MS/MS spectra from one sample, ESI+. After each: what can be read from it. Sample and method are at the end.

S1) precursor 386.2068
Tall, > 33 %: m/z 313.118 [C15H22O5P+ loss of C4H11N]	369.181 [C19H30O5P+ loss of NH3]
Medium, 8–33 %: m/z 257.055 [C11H14O5P+]	386.207 [C19H33NO5P+ (precursor)]
Short, ≤ 8 %: m/z 83.050	175.014 [C6H8O4P+]
ID: Ion formula probably C19H33NO5P+. Elutes at 0.8 min.

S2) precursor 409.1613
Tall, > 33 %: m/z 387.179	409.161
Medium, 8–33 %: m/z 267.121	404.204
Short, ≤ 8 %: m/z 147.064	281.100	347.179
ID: Ion formula probably C22H26NaO6+. This ion alone may not settle the call. Some main peaks are unassigned, so the spectrum may be mixed. Elutes at 0.5 min.

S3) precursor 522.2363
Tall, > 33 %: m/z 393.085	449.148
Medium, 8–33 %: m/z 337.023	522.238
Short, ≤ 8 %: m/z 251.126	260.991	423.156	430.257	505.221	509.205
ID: Ranked ion formulas (unconfirmed): C23H40NO10S+, score 0.14. Elutes at 1.0 min.

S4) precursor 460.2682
Tall, > 33 %: m/z 119.085 [C9H11+]	415.210 [C24H31O6+ loss of C2H7N]	437.191	460.267 [C26H38NO6+ (precursor)]
Medium, 8–33 %: m/z 135.080 [C9H11O+]
Short, ≤ 8 %: m/z 281.137 [C15H21O5+]
ID: Ion formula probably C26H38NO6+. Elutes at 0.6 min.

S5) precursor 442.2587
Tall, > 33 %: m/z 263.126 [C15H19O4+]	397.199 [C24H29O5+ loss of C2H7N]
Medium, 8–33 %: m/z 119.084 [C9H11+]	135.080 [C9H11O+]	207.101 [C12H15O3+]	442.256 [C26H36NO5+ (precursor)]
Short, ≤ 8 %: m/z 133.064 [C9H9O+]	199.110 [C14H15O+]	274.274	313.122	414.249	427.233
ID: Ion formula probably C26H36NO5+. Elutes at 1.1 min.

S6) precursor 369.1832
Tall, > 33 %: m/z 313.118 [C17H17N2O4+ loss of C4H8]	369.181 [C21H25N2O4+ (precursor)]
Medium, 8–33 %: m/z 83.049 [C5H7O+]	175.013	257.056 [C13H9N2O4+]
Short, ≤ 8 %: m/z 55.056	57.071	128.061	129.069	147.116 [C11H15+]	227.043	313.144	352.278
ID: Ion formula probably C21H25N2O4+. Elutes at 0.8 min.

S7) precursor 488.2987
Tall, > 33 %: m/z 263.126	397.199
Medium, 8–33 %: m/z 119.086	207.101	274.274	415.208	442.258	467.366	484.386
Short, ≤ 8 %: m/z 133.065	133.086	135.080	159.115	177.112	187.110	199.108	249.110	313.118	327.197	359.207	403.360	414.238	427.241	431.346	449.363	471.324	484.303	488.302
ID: Losses from the precursor: C2H6O to 442.258. Small ions: 119.086 C9H11+. Elutes at 1.2 min.

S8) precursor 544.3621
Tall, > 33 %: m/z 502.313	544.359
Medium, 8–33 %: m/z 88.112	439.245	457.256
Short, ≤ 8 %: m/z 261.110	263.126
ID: Losses from the precursor: C3H6 to 502.313. Small ions: 88.112 C5H14N+. Elutes at 1.1 min.

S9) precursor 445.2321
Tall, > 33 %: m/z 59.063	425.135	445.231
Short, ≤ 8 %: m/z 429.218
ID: The ion is C24H33N2O6+. This ion alone may not settle the call. Some main peaks are unassigned, so the spectrum may be mixed. Elutes at 0.5 min.

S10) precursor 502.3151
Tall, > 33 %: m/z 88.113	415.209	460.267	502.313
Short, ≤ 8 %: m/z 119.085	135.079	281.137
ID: Losses from the precursor: C3H6 to 460.267. Ranked ion formulas (unconfirmed): C29H44NO6+, score 0.69. Assuming C29H44NO6+: peaks explained: 460.267 C26H38NO6+, 415.209 C24H31O6+, 281.137 C15H21O5+, 135.079 C9H11O+, 119.085 C9H11+. Elutes at 0.6 min.

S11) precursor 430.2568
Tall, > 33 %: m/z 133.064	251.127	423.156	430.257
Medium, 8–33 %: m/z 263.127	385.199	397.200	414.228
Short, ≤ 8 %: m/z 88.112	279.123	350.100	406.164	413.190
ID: Losses from the precursor: C2H7N to 385.199. Small ions: 88.112 C5H14N+. Elutes at 1.0 min.

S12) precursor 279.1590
Tall, > 33 %: m/z 149.023 [C8H5O3+]	274.273
Medium, 8–33 %: m/z 272.258
Short, ≤ 8 %: m/z 57.072	121.028 [C7H5O2+]	205.085 [C12H13O3+ loss of C4H10O]	279.157 [C16H23O4+ (precursor)]
ID: Likely formula C16H22O4 ([M+H]+, ion C16H23O4+). Class: Benzene and substituted derivatives. Elutes at 1.1 min.
Structure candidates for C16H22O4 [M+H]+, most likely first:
Dibutyl phthalate, CCCCOC(=O)c1ccccc1C(=O)OCCCC, p=0.23
Diisobutyl phthalate, CC(C)COC(=O)c1ccccc1C(=O)OCC(C)C, p=0.07
Octyl hydrogen phthalate, CCCCCCCCOC(=O)c1ccccc1C(=O)O, p=0.05
Butyl isobutyl phthalate, CCCCOC(=O)c1ccccc1C(=O)OCC(C)C, p=0.04
1-O-ethyl 2-O-(2-ethylbutyl) benzene-1,2-dicarboxylate, CCOC(=O)c1ccccc1C(=O)OCC(CC)CC (in silico), p=0.03
other, p=0.58

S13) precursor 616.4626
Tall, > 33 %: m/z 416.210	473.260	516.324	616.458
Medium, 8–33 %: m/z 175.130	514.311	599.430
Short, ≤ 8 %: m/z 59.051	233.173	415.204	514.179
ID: Ion formula probably C30H66NO11+. A better scan would help confirm this. Some main peaks are unassigned, so the spectrum may be mixed. Elutes at 0.6 min.

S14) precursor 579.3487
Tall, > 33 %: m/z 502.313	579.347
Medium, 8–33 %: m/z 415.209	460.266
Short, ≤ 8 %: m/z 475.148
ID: Ion formula probably C27H56KO10+. This ion alone may not settle the call. Elutes at 0.6 min.

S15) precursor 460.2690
Tall, > 33 %: m/z 119.086 [C9H11+]	415.210 [C24H31O6+ loss of C2H7N]	460.267 [C26H38NO6+ (precursor)]
Medium, 8–33 %: m/z 135.080 [C9H11O+]	281.136 [C15H21O5+]
Short, ≤ 8 %: m/z 133.065 [C9H9O+]	159.116 [C12H15+]	187.111 [C13H15O+]	249.113	321.236	419.181	425.228 [C26H33O5+ loss of H2O + NH3]	439.197
ID: Ion formula probably C26H38NO6+. Elutes at 1.1 min.

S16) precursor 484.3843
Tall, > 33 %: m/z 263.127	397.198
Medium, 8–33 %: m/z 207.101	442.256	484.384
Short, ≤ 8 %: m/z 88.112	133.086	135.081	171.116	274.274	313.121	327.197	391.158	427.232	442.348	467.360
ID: Ion formula probably C24H54NO8+. Some main peaks are unassigned, so the spectrum may be mixed. Elutes at 1.2 min.

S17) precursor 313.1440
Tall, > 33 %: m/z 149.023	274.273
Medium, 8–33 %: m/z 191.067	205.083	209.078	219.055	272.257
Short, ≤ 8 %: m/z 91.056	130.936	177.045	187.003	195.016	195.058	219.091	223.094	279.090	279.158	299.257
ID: The ion is C19H21O4+. A better scan would help confirm this. Some main peaks are unassigned, so the spectrum may be mixed. Elutes at 1.1 min.

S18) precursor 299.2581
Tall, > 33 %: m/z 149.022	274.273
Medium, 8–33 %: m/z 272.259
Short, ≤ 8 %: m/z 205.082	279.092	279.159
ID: Ion formula probably C18H35O3+. This ion alone may not settle the call. Elutes at 1.1 min.

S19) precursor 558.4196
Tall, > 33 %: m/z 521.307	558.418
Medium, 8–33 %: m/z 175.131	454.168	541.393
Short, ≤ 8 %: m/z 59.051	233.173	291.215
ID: Ion formula probably C27H60NO10+. A better scan would help confirm this. Some main peaks are unassigned, so the spectrum may be mixed. Elutes at 0.6 min.

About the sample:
Sample origin: Homo sapiens
Study design: Human plasma lipidomics after dietary interventions: a saturated versus monounsaturated fat diet for 4 weeks, or overfeeding for 2 weeks. Runs are mostly individual plasma samples plus reference pooled samples.
Sample metadata: material: plasma
Data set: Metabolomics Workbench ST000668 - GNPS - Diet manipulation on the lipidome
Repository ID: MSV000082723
